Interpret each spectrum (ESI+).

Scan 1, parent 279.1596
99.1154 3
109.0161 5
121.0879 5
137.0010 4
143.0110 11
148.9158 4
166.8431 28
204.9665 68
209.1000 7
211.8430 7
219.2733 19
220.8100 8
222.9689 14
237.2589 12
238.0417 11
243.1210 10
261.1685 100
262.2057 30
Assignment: The ion is C16H23O4+. A better scan would help confirm this. Some main peaks are unassigned, so the spectrum may be mixed. Observed at 17.0 min.

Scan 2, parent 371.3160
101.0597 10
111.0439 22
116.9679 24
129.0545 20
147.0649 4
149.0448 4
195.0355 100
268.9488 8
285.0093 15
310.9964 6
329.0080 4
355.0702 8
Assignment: The ion is C22H43O4+. Some main peaks are unassigned, so the spectrum may be mixed. Observed at 17.0 min.

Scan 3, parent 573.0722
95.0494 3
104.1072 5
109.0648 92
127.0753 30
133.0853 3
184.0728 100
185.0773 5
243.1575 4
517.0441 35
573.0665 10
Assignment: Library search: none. No confident formula. Low-mass fragments fit 127.0753 C7H11O2+, 109.0648 C7H9O+. Observed at 17.3 min.

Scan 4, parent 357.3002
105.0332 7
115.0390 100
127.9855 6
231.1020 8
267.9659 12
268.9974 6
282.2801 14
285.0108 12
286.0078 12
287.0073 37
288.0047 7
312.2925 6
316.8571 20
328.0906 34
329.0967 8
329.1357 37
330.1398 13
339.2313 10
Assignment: Ion C21H41O4+, likely [M+H]+ of C21H40O4; structure open. Observed at 17.4 min.

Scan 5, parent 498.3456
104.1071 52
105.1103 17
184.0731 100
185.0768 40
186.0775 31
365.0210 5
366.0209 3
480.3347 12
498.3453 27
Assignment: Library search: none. No confident formula. Precursor loses H2O to 480.3347. Low-mass fragments fit 104.1071 C5H14NO+. Observed at 17.4 min.

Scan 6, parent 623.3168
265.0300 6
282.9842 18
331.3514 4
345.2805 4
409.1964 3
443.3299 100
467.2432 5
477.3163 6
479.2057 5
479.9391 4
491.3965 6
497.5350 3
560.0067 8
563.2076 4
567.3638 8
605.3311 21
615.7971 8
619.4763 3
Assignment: A weak lead: LPI 18:0, C27H53O12P, [M+Na]+. A better scan would help confirm this. Confidence 0.69. Observed at 17.7 min.
Annotated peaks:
  443.3299 = C25H48O4P+

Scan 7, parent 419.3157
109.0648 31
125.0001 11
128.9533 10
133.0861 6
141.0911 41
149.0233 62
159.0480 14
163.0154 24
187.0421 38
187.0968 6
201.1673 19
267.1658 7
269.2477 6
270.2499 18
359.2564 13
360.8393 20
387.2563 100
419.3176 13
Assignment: Tentative composition C26H43O4+. A better scan would help confirm this. Some main peaks are unassigned, so the spectrum may be mixed. Observed at 17.9 min.

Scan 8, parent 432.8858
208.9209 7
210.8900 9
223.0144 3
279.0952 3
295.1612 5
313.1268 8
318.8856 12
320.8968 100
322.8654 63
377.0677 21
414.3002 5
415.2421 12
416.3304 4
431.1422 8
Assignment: Reads as inorganic or metal-containing ion. A better scan would help confirm this. Confidence 0.78. Observed at 18.1 min.

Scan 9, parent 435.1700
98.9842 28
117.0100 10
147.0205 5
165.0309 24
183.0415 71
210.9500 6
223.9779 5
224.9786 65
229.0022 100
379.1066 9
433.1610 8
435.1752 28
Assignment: Ion C19H33O7P2+, likely [M+H]+ of C19H32O7P2; structure open. A better scan would help confirm this. Confidence 0.76. Observed at 18.1 min.
Annotated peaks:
  98.9842 = H4O4P+
  147.0205 = C5H8O3P+
  165.0309 = C5H10O4P+
  229.0022 = C5H11O6P2+
  379.1066 = C15H25O7P2+ loss of C4H8
Structure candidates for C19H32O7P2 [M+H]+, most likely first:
  0.13 CC(C)(C)c1ccc(OP2OCC(CO)(COP(O)O)CO2)c(C(C)(C)C)c1 (in silico)
  0.87 not listed

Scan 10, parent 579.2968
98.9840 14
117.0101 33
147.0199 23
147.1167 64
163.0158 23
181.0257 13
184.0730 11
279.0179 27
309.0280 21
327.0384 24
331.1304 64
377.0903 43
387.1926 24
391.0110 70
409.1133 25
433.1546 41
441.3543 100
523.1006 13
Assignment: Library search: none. No confident formula. Low-mass fragments fit 147.1167 C11H15+. Observed at 18.3 min.

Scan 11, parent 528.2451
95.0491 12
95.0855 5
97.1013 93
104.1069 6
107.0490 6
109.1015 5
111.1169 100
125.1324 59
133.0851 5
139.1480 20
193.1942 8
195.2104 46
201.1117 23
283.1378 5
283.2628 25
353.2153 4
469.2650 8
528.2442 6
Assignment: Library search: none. Ranked ion formulas (unconfirmed): C25H38NO11+ (85% of fragment height). If C25H38NO11+: peaks explained: 283.1378 C11H23O8+, 201.1117 C10H17O4+, 195.2104 C14H27+, 193.1942 C14H25+, 139.1480 C10H19+, 133.0851 C6H13O3+, 125.1324 C9H17+, 111.1169 C8H15+, 109.1015 C8H13+, 107.0490 C7H7O+, 97.1013 C7H13+, 95.0855 C7H11+, 95.0491 C6H7O+. Observed at 18.4 min.

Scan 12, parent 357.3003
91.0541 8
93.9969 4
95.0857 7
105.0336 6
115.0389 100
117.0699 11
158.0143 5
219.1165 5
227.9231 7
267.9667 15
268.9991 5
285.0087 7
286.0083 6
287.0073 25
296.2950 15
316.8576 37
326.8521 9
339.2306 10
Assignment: Ion C21H41O4+, likely [M+H]+ of C21H40O4; structure open. Confidence 0.77. Observed at 18.4 min.
Annotated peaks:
  91.0541 = C7H7+
  95.0857 = C7H11+
  105.0336 = C7H5O+
  115.0389 = C5H7O3+
  117.0699 = C9H9+
Structure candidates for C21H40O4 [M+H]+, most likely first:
  0.06 5-hexadecoxy-5-oxopentanoic acid, CCCCCCCCCCCCCCCCOC(=O)CCCC(=O)O
  0.04 bis(2-ethylhexyl) pentanedioate, CCCCC(CC)COC(=O)CCCC(=O)OCC(CC)CCCC
  0.90 not listed

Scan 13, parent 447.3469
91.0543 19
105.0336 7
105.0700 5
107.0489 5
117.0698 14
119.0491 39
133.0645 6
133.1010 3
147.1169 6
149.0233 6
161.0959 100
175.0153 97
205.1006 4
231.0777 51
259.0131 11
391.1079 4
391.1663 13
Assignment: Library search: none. No confident formula. Low-mass fragments fit 147.1169 C11H15+, 117.0698 C9H9+, 91.0543 C7H7+. Observed at 18.6 min.

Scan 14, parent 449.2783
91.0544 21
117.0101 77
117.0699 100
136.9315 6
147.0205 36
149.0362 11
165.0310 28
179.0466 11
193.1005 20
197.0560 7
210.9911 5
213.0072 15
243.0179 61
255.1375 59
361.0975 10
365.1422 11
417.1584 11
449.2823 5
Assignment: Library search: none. No confident formula. Low-mass fragments fit 117.0699 C9H9+, 91.0544 C7H7+. Observed at 18.7 min.

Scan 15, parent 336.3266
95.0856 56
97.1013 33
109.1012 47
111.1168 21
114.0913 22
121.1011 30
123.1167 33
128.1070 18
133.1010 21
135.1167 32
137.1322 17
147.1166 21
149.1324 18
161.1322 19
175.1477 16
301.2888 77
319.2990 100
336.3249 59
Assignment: A weak lead: FA 22:2 amide, C22H41NO, [M+H]+. Confidence 0.62. Observed at 19.0 min.
Annotated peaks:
  95.0856 = C7H11+
  97.1013 = C7H13+
  109.1012 = C8H13+
  111.1168 = C8H15+
  114.0913 = C6H12NO+
  121.1011 = C9H13+
  123.1167 = C9H15+
  128.1070 = C7H14NO+
  133.1010 = C10H13+
  135.1167 = C10H15+
  137.1322 = C10H17+
  147.1166 = C11H15+
  149.1324 = C11H17+
  161.1322 = C12H17+
  175.1477 = C13H19+
  301.2888 = C22H37+ loss of H2O + NH3
  319.2990 = C22H39O+ loss of NH3
  336.3249 = precursor

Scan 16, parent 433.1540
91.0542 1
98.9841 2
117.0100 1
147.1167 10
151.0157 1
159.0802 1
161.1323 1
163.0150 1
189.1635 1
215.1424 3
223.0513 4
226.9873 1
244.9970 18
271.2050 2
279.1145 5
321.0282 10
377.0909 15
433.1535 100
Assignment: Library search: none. Ranked ion formulas (unconfirmed): C24H27NaO4P+ (100% of fragment height). Precursor loses C4H8 to 377.0909. Low-mass fragments fit 161.1323 C12H17+, 147.1167 C11H15+. Observed at 19.0 min.

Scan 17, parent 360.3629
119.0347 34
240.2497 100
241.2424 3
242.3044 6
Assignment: The ion is C25H46N+. A better scan would help confirm this. Observed at 19.1 min.

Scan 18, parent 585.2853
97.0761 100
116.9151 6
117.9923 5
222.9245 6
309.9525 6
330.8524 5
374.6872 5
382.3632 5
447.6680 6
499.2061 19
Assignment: Tentative composition C37H37N4O3+. Confidence 0.62. Observed at 19.1 min.
Annotated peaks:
  97.0761 = C5H9N2+
  499.2061 = C36H25N3+•
Structure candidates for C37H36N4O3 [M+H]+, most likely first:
  0.30 Laniquidar, COC(=O)c1cnc2n1CCc1ccccc1C2=C1CCN(CCc2ccc(OCc3ccc4ccccc4n3)cc2)CC1
  0.70 not listed

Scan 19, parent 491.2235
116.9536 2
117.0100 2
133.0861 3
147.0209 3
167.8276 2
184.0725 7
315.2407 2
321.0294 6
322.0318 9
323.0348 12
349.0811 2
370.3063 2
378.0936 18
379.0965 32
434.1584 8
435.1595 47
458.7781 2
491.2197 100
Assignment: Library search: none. No confident formula. Precursor loses C4H8 to 435.1595. Low-mass fragments fit 133.0861 C6H13O3+. Observed at 19.1 min.

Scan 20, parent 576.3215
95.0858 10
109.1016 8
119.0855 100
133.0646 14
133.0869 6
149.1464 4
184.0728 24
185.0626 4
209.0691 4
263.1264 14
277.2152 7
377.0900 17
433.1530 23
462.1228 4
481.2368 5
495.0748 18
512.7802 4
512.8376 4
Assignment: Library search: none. No confident formula. Low-mass fragments fit 119.0855 C9H11+, 109.1016 C8H13+, 95.0858 C7H11+. Observed at 19.2 min.

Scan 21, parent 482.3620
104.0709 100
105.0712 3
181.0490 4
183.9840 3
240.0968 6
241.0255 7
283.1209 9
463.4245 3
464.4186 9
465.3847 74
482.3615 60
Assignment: Probably LPC O-16:0, C24H52NO6P, as [M+H]+. A better scan would help confirm this. Confidence 0.85. Observed at 19.5 min.
Annotated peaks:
  104.0709 = C4H10NO2+
  482.3615 = precursor

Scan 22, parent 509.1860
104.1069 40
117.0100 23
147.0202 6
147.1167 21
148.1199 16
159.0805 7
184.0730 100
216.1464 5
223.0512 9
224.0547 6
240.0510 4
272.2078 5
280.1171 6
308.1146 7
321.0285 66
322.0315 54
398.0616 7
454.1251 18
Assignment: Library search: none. No confident formula. Low-mass fragments fit 147.1167 C11H15+, 104.1069 C5H14NO+. Observed at 19.5 min.

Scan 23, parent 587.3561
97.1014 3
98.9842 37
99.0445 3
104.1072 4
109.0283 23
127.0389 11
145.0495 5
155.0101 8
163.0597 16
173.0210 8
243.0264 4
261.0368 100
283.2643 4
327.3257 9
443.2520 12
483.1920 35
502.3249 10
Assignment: Tentative composition C32H52NaO8+. A better scan would help confirm this. Confidence 0.68. Observed at 19.5 min.
Annotated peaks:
  109.0283 = C6H5O2+
  127.0389 = C6H7O3+
  145.0495 = C6H9O4+
  163.0597 = C6H11O5+
  173.0210 = C8H6NaO3+
  261.0368 = C11H10NaO6+
  283.2643 = C18H35O2+
  327.3257 = C21H43O2+

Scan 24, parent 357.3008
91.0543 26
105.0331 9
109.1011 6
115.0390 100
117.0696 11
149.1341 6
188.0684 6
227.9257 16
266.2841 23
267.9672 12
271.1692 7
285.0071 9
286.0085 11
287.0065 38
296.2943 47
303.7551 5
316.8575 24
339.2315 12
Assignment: Ion C21H41O4+, likely [M+H]+ of C21H40O4; structure open. Observed at 19.6 min.

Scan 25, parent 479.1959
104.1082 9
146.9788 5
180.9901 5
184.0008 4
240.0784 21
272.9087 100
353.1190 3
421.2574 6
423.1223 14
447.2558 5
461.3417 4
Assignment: Tentative composition C21H37O8P2+. A better scan would help confirm this. Some main peaks are unassigned, so the spectrum may be mixed. Observed at 19.9 min.

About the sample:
Organism or sample type: Homo sapiens
Mass spectrometer: LTQ Orbitrap Velos
Time: 7 h
Method: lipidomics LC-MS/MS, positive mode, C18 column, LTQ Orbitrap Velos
Treatment: mock infection
Material: cultured lung cells, lipid extract
Strain: Calu-3
Extract: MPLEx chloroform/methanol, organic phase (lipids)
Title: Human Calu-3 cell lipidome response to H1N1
